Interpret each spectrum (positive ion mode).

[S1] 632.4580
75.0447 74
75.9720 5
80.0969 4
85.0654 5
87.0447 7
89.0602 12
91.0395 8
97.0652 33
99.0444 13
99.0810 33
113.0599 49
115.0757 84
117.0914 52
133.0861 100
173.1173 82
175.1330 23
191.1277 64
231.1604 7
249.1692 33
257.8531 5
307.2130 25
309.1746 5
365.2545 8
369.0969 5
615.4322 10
Tentatively CC(O)COC(C)COC(C)COC(COCC(C)OCC(C)OC(C)CO)COCC(C)OCC(C)OC(C)CO or a related isomer (C30H62O12, [M+NH4]+). Confidence 0.51. Eluted at 455 s.
Annotated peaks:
- 75.0447 C3H7O2+
- 85.0654 C5H9O+
- 87.0447 C4H7O2+
- 89.0602 C4H9O2+
- 91.0395 C3H7O3+
- 97.0652 C6H9O+
- 99.0444 C5H7O2+
- 99.0810 C6H11O+
- 113.0599 C6H9O2+
- 115.0757 C6H11O2+
- 117.0914 C6H13O2+
- 133.0861 C6H13O3+
- 173.1173 C9H17O3+
- 175.1330 C9H19O3+
- 191.1277 C9H19O4+
- 231.1604 C12H23O4+
- 307.2130 C15H31O6+
- 615.4322 C30H63O12+ (NH3 lost)

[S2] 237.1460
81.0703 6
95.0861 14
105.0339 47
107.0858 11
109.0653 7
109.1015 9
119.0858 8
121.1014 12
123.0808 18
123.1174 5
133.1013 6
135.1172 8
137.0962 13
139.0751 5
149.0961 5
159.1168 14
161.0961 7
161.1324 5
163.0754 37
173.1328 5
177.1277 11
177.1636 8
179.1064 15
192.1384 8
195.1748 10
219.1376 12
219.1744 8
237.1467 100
C12H22NaO3+; most likely C12H22O3 as [M+Na]+. No structure assigned. Another ion of the same compound would help confirm this. Confidence 0.90. Eluted at 465 s.
Annotated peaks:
- 81.0703 C6H9+
- 95.0861 C7H11+
- 107.0858 C8H11+
- 109.0653 C7H9O+
- 109.1015 C8H13+
- 119.0858 C9H11+
- 121.1014 C9H13+
- 123.1174 C9H15+
- 133.1013 C10H13+
- 135.1172 C10H15+
- 137.0962 C9H13O+
- 139.0751 C8H11O2+ (C4H11NaO lost)
- 149.0961 C10H13O+ (C2H9NaO2 lost)
- 159.1168 C12H15+ (H7NaO3 lost)
- 161.1324 C12H17+ (H5NaO3 lost)
- 177.1277 C12H17O+ (H5NaO2 lost)
- 237.1467 C12H22NaO3+ precursor

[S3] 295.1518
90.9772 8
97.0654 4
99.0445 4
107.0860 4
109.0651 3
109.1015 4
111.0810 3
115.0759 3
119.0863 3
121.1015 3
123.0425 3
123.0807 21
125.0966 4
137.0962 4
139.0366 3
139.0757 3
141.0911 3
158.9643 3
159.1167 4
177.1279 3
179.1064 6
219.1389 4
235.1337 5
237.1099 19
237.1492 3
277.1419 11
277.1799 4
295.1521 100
Tentative composition C14H24NaO5+. Confidence 0.60. Eluted at 429 s.
Annotated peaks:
- 97.0654 C6H9O+
- 99.0445 C5H7O2+
- 107.0860 C8H11+
- 109.0651 C7H9O+
- 109.1015 C8H13+
- 111.0810 C7H11O+
- 115.0759 C6H11O2+
- 119.0863 C9H11+
- 121.1015 C9H13+
- 123.0425 C5H8NaO2+
- 125.0966 C8H13O+
- 137.0962 C9H13O+
- 139.0366 C5H8NaO3+
- 139.0757 C8H11O2+
- 141.0911 C8H13O2+
- 159.1167 C12H15+
- 177.1279 C12H17O+
- 179.1064 C11H15O2+
- 219.1389 C14H19O2+ (H5NaO3 lost)
- 235.1337 C14H19O3+ (H5NaO2 lost)
- 237.1099 C11H18NaO4+ (C3H6O lost)
- 237.1492 C14H21O3+ (H3NaO2 lost)
- 277.1419 C14H22NaO4+ (H2O lost)
- 295.1521 C14H24NaO5+ precursor

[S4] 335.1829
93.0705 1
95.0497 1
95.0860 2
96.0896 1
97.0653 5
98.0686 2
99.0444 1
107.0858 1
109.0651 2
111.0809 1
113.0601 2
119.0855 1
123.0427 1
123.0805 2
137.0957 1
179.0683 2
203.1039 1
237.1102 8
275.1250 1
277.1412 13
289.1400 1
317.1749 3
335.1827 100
C17H28NaO5+; most likely C17H28O5 as [M+Na]+. No structure assigned. Confidence 0.80. Eluted at 413 s.
Annotated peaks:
- 93.0705 C7H9+
- 95.0497 C6H7O+
- 95.0860 C7H11+
- 97.0653 C6H9O+
- 99.0444 C5H7O2+
- 107.0858 C8H11+
- 109.0651 C7H9O+
- 111.0809 C7H11O+
- 113.0601 C6H9O2+
- 119.0855 C9H11+
- 123.0427 C5H8NaO2+
- 137.0957 C9H13O+
- 179.0683 C8H12NaO3+
- 237.1102 C11H18NaO4+ (C6H10O lost)
- 277.1412 C14H22NaO4+ (C3H6O lost)
- 335.1827 C17H28NaO5+ precursor

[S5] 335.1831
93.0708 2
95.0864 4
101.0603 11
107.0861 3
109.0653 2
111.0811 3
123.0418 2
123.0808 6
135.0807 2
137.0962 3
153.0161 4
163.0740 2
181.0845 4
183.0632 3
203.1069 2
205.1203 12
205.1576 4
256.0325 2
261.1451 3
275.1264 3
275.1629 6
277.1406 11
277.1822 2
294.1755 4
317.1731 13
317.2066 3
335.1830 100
C17H28NaO5+; most likely C17H28O5 as [M+Na]+. No structure assigned. Confidence 0.78. Eluted at 460 s.
Annotated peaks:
- 93.0708 C7H9+
- 95.0864 C7H11+
- 101.0603 C5H9O2+
- 107.0861 C8H11+
- 109.0653 C7H9O+
- 111.0811 C7H11O+
- 123.0418 C5H8NaO2+
- 135.0807 C9H11O+
- 137.0962 C9H13O+
- 153.0161 C5H6NaO4+
- 163.0740 C8H12NaO2+
- 181.0845 C8H14NaO3+
- 183.0632 C7H12NaO4+
- 205.1203 C11H18NaO2+
- 205.1576 C12H22NaO+
- 275.1264 C14H20NaO4+ (C3H8O lost)
- 275.1629 C15H24NaO3+ (C2H4O2 lost)
- 317.1731 C17H26NaO4+ (H2O lost)
- 335.1830 C17H28NaO5+ precursor

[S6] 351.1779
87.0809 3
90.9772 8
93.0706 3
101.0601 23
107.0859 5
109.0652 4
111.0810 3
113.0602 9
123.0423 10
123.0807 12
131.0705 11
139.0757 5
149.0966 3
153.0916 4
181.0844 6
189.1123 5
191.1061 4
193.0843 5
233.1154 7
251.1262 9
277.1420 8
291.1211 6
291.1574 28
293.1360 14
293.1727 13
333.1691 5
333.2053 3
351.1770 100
Tentative composition C17H28NaO6+. Confidence 0.64. Eluted at 433 s.
Annotated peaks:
- 87.0809 C5H11O+
- 93.0706 C7H9+
- 101.0601 C5H9O2+
- 107.0859 C8H11+
- 109.0652 C7H9O+
- 111.0810 C7H11O+
- 113.0602 C6H9O2+
- 123.0423 C5H8NaO2+
- 131.0705 C6H11O3+
- 139.0757 C8H11O2+
- 149.0966 C10H13O+
- 153.0916 C9H13O2+
- 181.0844 C8H14NaO3+
- 189.1123 C9H17O4+
- 193.0843 C9H14NaO3+
- 233.1154 C12H18NaO3+
- 251.1262 C12H20NaO4+
- 277.1420 C14H22NaO4+ (C3H6O2 lost)
- 291.1211 C14H20NaO5+ (C3H8O lost)
- 291.1574 C15H24NaO4+ (C2H4O2 lost)
- 293.1360 C14H22NaO5+ (C3H6O lost)
- 293.1727 C15H26NaO4+ (C2H2O2 lost)
- 333.1691 C17H26NaO5+ (H2O lost)
- 351.1770 C17H28NaO6+ precursor

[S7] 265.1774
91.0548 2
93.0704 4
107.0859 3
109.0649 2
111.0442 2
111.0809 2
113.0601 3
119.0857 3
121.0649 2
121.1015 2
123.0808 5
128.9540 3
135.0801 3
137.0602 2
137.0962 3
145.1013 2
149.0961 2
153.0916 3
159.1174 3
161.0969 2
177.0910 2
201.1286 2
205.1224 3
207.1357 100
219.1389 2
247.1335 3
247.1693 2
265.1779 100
Tentative composition C14H26NaO3+. Confidence 0.82. Eluted at 435 s.
Annotated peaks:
- 93.0704 C7H9+
- 207.1357 C11H20NaO2+ (C3H6O lost)
- 265.1779 C14H26NaO3+ precursor

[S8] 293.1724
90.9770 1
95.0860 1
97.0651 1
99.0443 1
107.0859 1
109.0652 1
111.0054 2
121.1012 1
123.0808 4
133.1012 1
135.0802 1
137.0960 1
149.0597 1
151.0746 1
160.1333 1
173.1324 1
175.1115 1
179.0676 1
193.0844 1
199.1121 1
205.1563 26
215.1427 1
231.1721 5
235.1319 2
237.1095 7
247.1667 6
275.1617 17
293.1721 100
C15H26NaO4+; most likely C15H26O4 as [M+Na]+. No structure assigned. Confidence 0.78. Eluted at 462 s.
Annotated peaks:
- 99.0443 C5H7O2+
- 107.0859 C8H11+
- 111.0054 C3H4NaO3+
- 121.1012 C9H13+
- 137.0960 C9H13O+
- 175.1115 C12H15O+
- 205.1563 C12H22NaO+ (C3H4O3 lost)
- 231.1721 C14H24NaO+ (CH2O3 lost)
- 235.1319 C12H20NaO3+ (C3H6O lost)
- 237.1095 C11H18NaO4+ (C4H8 lost)
- 247.1667 C14H24NaO2+ (CH2O2 lost)
- 275.1617 C15H24NaO3+ (H2O lost)
- 293.1721 C15H26NaO4+ precursor

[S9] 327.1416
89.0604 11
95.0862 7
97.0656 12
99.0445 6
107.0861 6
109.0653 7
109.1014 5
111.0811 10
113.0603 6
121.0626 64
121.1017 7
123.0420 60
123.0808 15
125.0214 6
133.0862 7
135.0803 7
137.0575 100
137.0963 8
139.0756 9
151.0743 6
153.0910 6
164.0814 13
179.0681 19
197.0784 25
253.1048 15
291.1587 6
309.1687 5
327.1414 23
C14H24NaO7+; most likely C14H24O7 as [M+Na]+. No structure assigned. Confidence 0.74. Eluted at 420 s.
Annotated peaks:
- 89.0604 C4H9O2+
- 95.0862 C7H11+
- 97.0656 C6H9O+
- 99.0445 C5H7O2+
- 107.0861 C8H11+
- 109.0653 C7H9O+
- 109.1014 C8H13+
- 111.0811 C7H11O+
- 113.0603 C6H9O2+
- 121.0626 C6H10NaO+
- 121.1017 C9H13+
- 123.0420 C5H8NaO2+
- 125.0214 C4H6NaO3+
- 133.0862 C6H13O3+
- 135.0803 C9H11O+
- 137.0575 C6H10NaO2+
- 137.0963 C9H13O+
- 139.0756 C8H11O2+
- 151.0743 C7H12NaO2+
- 153.0910 C9H13O2+
- 179.0681 C8H12NaO3+
- 197.0784 C8H14NaO4+
- 253.1048 C11H18NaO5+ (C3H6O2 lost)
- 327.1414 C14H24NaO7+ precursor

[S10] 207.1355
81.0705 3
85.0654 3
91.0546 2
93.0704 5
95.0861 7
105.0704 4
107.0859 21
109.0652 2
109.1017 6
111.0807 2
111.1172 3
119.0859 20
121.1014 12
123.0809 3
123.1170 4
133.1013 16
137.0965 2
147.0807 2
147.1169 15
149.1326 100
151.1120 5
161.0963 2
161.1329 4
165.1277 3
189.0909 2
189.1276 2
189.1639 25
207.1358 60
C11H20NaO2+; most likely C11H20O2 as [M+Na]+. No structure assigned. Another ion of the same compound would help confirm this. Confidence 0.89. Eluted at 437 s.
Annotated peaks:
- 93.0704 C7H9+
- 95.0861 C7H11+
- 105.0704 C8H9+
- 107.0859 C8H11+
- 109.1017 C8H13+ (C3H7NaO2 lost)
- 119.0859 C9H11+ (C2H9NaO2 lost)
- 121.1014 C9H13+ (C2H7NaO2 lost)
- 133.1013 C10H13+ (CH7NaO2 lost)
- 147.1169 C11H15+ (H5NaO2 lost)
- 149.1326 C11H17+ (H3NaO2 lost)
- 151.1120 C10H15O+ (CH5NaO lost)
- 207.1358 C11H20NaO2+ precursor

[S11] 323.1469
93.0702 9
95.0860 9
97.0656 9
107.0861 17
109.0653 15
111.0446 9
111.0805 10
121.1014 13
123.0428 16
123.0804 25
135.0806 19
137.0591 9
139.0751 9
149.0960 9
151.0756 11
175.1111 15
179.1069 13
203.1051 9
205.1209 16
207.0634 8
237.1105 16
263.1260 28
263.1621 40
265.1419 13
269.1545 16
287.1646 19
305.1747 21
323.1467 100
Tentative composition C15H24NaO6+. Confidence 0.67. Eluted at 417 s.
Annotated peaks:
- 93.0702 C7H9+
- 95.0860 C7H11+
- 97.0656 C6H9O+
- 107.0861 C8H11+
- 109.0653 C7H9O+
- 111.0446 C6H7O2+
- 111.0805 C7H11O+
- 121.1014 C9H13+
- 123.0428 C5H8NaO2+
- 135.0806 C9H11O+
- 139.0751 C8H11O2+
- 149.0960 C10H13O+
- 151.0756 C9H11O2+
- 179.1069 C11H15O2+
- 203.1051 C11H16NaO2+
- 205.1209 C11H18NaO2+
- 207.0634 C9H12NaO4+
- 237.1105 C11H18NaO4+ (C4H6O2 lost)
- 263.1260 C13H20NaO4+ (C2H4O2 lost)
- 265.1419 C13H22NaO4+ (C2H2O2 lost)
- 323.1467 C15H24NaO6+ precursor

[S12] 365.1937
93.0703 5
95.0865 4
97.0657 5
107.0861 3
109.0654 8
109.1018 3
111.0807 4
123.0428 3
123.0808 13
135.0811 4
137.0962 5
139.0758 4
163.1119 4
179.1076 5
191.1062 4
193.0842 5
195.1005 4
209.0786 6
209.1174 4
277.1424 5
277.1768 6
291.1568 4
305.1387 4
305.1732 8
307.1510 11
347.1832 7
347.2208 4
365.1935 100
Tentative composition C18H30NaO6+. Confidence 0.84. Eluted at 465 s.
Annotated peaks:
- 93.0703 C7H9+
- 95.0865 C7H11+
- 97.0657 C6H9O+
- 107.0861 C8H11+
- 109.0654 C7H9O+
- 109.1018 C8H13+
- 111.0807 C7H11O+
- 123.0428 C5H8NaO2+
- 135.0811 C9H11O+
- 137.0962 C9H13O+
- 139.0758 C8H11O2+
- 163.1119 C11H15O+
- 179.1076 C11H15O2+
- 191.1062 C12H15O2+
- 193.0842 C9H14NaO3+
- 195.1005 C9H16NaO3+
- 209.0786 C9H14NaO4+
- 209.1174 C12H17O3+
- 277.1424 C14H22NaO4+ (C4H8O2 lost)
- 291.1568 C15H24NaO4+ (C3H6O2 lost)
- 305.1732 C16H26NaO4+ (C2H4O2 lost)
- 347.1832 C18H28NaO5+ (H2O lost)
- 365.1935 C18H30NaO6+ precursor

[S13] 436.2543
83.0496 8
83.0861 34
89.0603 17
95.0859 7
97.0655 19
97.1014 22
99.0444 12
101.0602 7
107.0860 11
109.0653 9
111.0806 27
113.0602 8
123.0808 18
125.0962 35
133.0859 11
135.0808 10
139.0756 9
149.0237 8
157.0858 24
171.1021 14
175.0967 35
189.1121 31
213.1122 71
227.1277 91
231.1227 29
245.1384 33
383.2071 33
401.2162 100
Tentative composition C20H38NO9+. Confidence 0.85. Eluted at 447 s.
Annotated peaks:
- 83.0496 C5H7O+
- 83.0861 C6H11+
- 89.0603 C4H9O2+
- 95.0859 C7H11+
- 97.0655 C6H9O+
- 97.1014 C7H13+
- 99.0444 C5H7O2+
- 101.0602 C5H9O2+
- 107.0860 C8H11+
- 109.0653 C7H9O+
- 111.0806 C7H11O+
- 113.0602 C6H9O2+
- 125.0962 C8H13O+
- 133.0859 C6H13O3+
- 135.0808 C9H11O+
- 139.0756 C8H11O2+
- 149.0237 C8H5O3+
- 157.0858 C8H13O3+
- 171.1021 C9H15O3+
- 175.0967 C8H15O4+
- 189.1121 C9H17O4+
- 213.1122 C11H17O4+
- 227.1277 C12H19O4+
- 231.1227 C11H19O5+
- 245.1384 C12H21O5+
- 383.2071 C20H31O7+ (2 H2O + NH3 lost)

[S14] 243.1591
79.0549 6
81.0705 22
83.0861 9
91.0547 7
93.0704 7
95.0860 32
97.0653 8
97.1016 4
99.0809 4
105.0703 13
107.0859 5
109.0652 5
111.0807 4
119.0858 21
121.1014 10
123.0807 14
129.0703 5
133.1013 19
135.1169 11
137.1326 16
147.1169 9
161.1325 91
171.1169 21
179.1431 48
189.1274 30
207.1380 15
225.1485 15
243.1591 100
C13H23O4+; most likely C13H22O4 as [M+H]+. No structure assigned. Likely class: Fatty Acyls. Confidence 0.97. Eluted at 465 s.
Annotated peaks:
- 79.0549 C6H7+
- 81.0705 C6H9+
- 83.0861 C6H11+
- 91.0547 C7H7+
- 93.0704 C7H9+
- 95.0860 C7H11+
- 97.0653 C6H9O+
- 97.1016 C7H13+
- 105.0703 C8H9+
- 107.0859 C8H11+
- 109.0652 C7H9O+
- 111.0807 C7H11O+
- 119.0858 C9H11+
- 121.1014 C9H13+
- 129.0703 C10H9+
- 133.1013 C10H13+
- 135.1169 C10H15+
- 137.1326 C10H17+
- 147.1169 C11H15+ (C2H8O4 lost)
- 161.1325 C12H17+ (CH6O4 lost)
- 171.1169 C13H15+ (H8O4 lost)
- 179.1431 C12H19O+ (CH2O2 + H2O lost)
- 189.1274 C13H17O+ (3 H2O lost)
- 207.1380 C13H19O2+ (2 H2O lost)
- 225.1485 C13H21O3+ (H2O lost)
- 243.1591 C13H23O4+ precursor

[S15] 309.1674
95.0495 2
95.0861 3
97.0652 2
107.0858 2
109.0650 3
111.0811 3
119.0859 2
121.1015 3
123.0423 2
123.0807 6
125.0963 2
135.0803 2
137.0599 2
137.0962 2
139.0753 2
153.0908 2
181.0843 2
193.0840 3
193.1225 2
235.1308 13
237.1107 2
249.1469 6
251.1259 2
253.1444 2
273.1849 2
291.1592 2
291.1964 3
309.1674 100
C15H26NaO5+; most likely C15H26O5 as [M+Na]+. No structure assigned. Another ion of the same compound would help confirm this. Confidence 0.86. Eluted at 448 s.
Annotated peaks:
- 95.0495 C6H7O+
- 95.0861 C7H11+
- 97.0652 C6H9O+
- 107.0858 C8H11+
- 109.0650 C7H9O+
- 111.0811 C7H11O+
- 119.0859 C9H11+
- 121.1015 C9H13+
- 123.0423 C5H8NaO2+
- 125.0963 C8H13O+
- 135.0803 C9H11O+
- 137.0599 C8H9O2+
- 137.0962 C9H13O+
- 139.0753 C8H11O2+
- 153.0908 C9H13O2+
- 181.0843 C8H14NaO3+
- 193.0840 C9H14NaO3+
- 193.1225 C12H17O2+
- 235.1308 C12H20NaO3+ (C3H6O2 lost)
- 237.1107 C11H18NaO4+ (C4H8O lost)
- 249.1469 C13H22NaO3+ (C2H4O2 lost)
- 251.1259 C12H20NaO4+ (C3H6O lost)
- 253.1444 C14H21O4+ (CH5NaO lost)
- 309.1674 C15H26NaO5+ precursor

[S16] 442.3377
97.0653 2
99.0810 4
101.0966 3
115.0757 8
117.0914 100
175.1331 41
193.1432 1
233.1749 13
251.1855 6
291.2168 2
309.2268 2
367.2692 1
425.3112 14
Likely PPG (7), CC(O)COC(C)COC(C)COC(C)COC(C)COC(C)COC(C)CO (C21H44O8, [M+NH4]+). Likely class: Organooxygen compounds. Confidence 0.76. Eluted at 418 s.
Annotated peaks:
- 115.0757 C6H11O2+
- 117.0914 C6H13O2+
- 175.1331 C9H19O3+
- 233.1749 C12H25O4+
- 251.1855 C12H27O5+
- 425.3112 C21H45O8+ (NH3 lost)
Candidates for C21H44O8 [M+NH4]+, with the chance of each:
- PPG (7), CC(O)COC(C)COC(C)COC(C)COC(C)COC(C)COC(C)CO (0.76)
- CC(O)COCC(C)OCC(C)OCC(C)OCC(C)OCC(C)OCC(C)O (0.04)
- other (0.20)

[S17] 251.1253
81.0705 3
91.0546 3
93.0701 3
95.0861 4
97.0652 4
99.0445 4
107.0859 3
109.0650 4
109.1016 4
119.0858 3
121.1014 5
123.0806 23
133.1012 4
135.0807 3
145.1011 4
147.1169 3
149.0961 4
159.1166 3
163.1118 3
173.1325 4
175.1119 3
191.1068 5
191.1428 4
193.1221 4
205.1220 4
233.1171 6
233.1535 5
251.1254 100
C12H20NaO4+; most likely C12H20O4 as [M+Na]+. No structure assigned. This scan alone may not settle the call. Confidence 0.84. Eluted at 414 s.
Annotated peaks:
- 81.0705 C6H9+
- 91.0546 C7H7+
- 93.0701 C7H9+
- 95.0861 C7H11+
- 97.0652 C6H9O+
- 99.0445 C5H7O2+
- 107.0859 C8H11+
- 109.0650 C7H9O+
- 109.1016 C8H13+
- 119.0858 C9H11+
- 121.1014 C9H13+
- 133.1012 C10H13+
- 135.0807 C9H11O+
- 145.1011 C11H13+
- 147.1169 C11H15+
- 149.0961 C10H13O+
- 159.1166 C12H15+ (H5NaO4 lost)
- 163.1118 C11H15O+ (CH5NaO3 lost)
- 175.1119 C12H15O+ (H5NaO3 lost)
- 191.1068 C12H15O2+ (H5NaO2 lost)
- 193.1221 C12H17O2+ (H3NaO2 lost)
- 251.1254 C12H20NaO4+ precursor

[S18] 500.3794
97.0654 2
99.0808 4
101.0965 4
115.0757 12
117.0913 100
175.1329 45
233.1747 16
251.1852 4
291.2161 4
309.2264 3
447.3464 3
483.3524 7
Likely PPG (8), CC(O)COC(C)COC(C)COC(C)COC(C)COC(C)COC(C)COC(C)CO (C24H50O9, [M+NH4]+). Likely class: Organooxygen compounds. Confidence 0.77. Eluted at 464 s.
Annotated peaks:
- 99.0808 C6H11O+
- 115.0757 C6H11O2+
- 117.0913 C6H13O2+
- 175.1329 C9H19O3+
- 233.1747 C12H25O4+
- 483.3524 C24H51O9+ (NH3 lost)
Candidates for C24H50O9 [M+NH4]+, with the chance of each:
- PPG (8), CC(O)COC(C)COC(C)COC(C)COC(C)COC(C)COC(C)COC(C)CO (0.77)
- OCCCOCCCOCCCOCCCOCCCOCCCOCCCOCCCO (0.05)
- CC(O)COC(C)COC(C)COC(C)COCC(C)OCC(C)OCC(C)OCC(C)O (0.04)
- other (0.14)

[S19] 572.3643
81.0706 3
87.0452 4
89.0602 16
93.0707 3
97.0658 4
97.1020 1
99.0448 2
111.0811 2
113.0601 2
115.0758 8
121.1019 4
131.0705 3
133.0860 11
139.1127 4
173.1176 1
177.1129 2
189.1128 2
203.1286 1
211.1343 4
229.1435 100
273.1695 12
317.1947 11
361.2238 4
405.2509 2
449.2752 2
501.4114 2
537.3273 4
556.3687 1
Tentatively O=C(CCCCCCCCC(=O)OCCOCCOCCOCCO)OCCOCCOCCOCCO (C26H50O12, [M+NH4]+). Confidence 0.66. Eluted at 435 s.
Annotated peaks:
- 87.0452 C4H7O2+
- 89.0602 C4H9O2+
- 115.0758 C6H11O2+
- 121.1019 C9H13+
- 133.0860 C6H13O3+
- 139.1127 C9H15O+
- 229.1435 C12H21O4+
- 273.1695 C14H25O5+
Candidates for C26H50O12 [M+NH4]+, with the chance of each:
- O=C(CCCCCCCCC(=O)OCCOCCOCCOCCO)OCCOCCOCCOCCO (0.66)
- other (0.34)

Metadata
Acquired on: Q Exactive
Run type: blank
Dataset: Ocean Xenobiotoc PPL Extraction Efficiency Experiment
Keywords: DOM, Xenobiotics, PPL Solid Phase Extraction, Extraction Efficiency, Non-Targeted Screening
